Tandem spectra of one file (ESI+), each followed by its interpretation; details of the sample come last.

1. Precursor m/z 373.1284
165.054:1
177.055:1 C10H9O3+ (C10H12O4 lost)
181.016:2
227.054:1
239.076:1
271.061:1 C15H11O5+ (C5H10O2 lost)
278.892:1
298.058:1
299.059:2
301.073:1
305.028:1
315.086:3 C17H15O6+ (C3H6O lost)
316.093:2
324.074:2
327.155:3
329.102:1 C18H17O6+ (C2H4O lost)
331.154:1
342.070:1
343.083:29 C18H15O7+ (C2H6 lost)
344.057:1
344.091:6
352.138:2
356.856:1
357.106:1
358.110:2
359.112:2 C19H19O7+ (CH2 lost)
360.045:1
373.130:100 C20H21O7+ (precursor)
ID: Likely formula C20H20O7 ([M+H]+, ion C20H21O7+). (p = 0.89). It comes off at 4.5 min.

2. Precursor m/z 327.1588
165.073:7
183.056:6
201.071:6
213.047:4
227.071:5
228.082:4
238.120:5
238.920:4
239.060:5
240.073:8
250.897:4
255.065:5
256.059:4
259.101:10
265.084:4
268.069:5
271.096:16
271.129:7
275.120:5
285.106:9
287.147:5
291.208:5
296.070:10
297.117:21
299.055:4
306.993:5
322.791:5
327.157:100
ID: Best ion formula, uncertain: C20H23O4+. It comes off at 4.5 min.

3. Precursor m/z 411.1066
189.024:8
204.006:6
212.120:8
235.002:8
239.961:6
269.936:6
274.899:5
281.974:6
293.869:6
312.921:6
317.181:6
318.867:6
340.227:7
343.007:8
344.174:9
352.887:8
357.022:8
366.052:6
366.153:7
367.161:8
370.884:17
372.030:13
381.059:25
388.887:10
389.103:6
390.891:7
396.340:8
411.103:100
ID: Best ion formula, uncertain: C20H20NaO8+. A better scan would help confirm this. It comes off at 4.5 min.

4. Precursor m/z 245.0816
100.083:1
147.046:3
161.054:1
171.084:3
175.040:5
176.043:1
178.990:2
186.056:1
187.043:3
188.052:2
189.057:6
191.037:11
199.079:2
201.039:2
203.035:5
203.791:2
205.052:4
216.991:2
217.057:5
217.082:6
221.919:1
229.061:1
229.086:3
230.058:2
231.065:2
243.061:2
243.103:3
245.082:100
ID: Composition C14H13O4+; not identified further. It comes off at 4.6 min.

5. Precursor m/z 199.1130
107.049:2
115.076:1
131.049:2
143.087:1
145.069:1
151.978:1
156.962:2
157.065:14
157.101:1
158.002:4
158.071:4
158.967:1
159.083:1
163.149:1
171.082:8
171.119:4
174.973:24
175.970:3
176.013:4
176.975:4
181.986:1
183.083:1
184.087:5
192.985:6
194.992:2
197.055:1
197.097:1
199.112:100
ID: Composition C14H15O+; not identified further. A better scan would help confirm this. It comes off at 4.6 min.

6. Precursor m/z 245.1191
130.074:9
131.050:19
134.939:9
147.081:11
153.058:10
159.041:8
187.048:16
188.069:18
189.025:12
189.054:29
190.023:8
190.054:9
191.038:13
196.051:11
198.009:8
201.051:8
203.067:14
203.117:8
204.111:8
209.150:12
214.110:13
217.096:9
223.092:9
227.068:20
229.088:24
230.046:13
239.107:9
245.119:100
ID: Best ion formula, uncertain: C15H17O3+. A better scan would help confirm this. It comes off at 4.6 min.

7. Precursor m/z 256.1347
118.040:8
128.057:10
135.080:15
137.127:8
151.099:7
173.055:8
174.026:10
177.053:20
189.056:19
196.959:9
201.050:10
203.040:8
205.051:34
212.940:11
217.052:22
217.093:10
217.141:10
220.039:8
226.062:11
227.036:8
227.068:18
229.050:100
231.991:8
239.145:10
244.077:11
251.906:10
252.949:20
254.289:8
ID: Composition C16H18NO2+; not identified further. A better scan would help confirm this. Some main peaks are unassigned, so the spectrum may be mixed. It comes off at 4.7 min.

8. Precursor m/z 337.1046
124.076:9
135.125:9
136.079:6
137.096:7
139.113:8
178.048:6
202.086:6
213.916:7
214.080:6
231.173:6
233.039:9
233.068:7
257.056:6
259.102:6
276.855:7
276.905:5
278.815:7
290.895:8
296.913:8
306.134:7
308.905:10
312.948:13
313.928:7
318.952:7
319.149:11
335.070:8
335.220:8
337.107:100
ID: Best ion formula, uncertain: C18H18NaO5+. This ion alone may not settle the call. It comes off at 4.7 min.

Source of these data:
Species: Citrus sinensis
Acquired on: maXis 4G
Preparation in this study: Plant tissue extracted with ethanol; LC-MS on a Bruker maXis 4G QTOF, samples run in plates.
Hlb disease rating: 4.5
Material: Leaf
Strain: Parson Brown
Genotype: rootstock: Sour Orange
Health: Sick
Data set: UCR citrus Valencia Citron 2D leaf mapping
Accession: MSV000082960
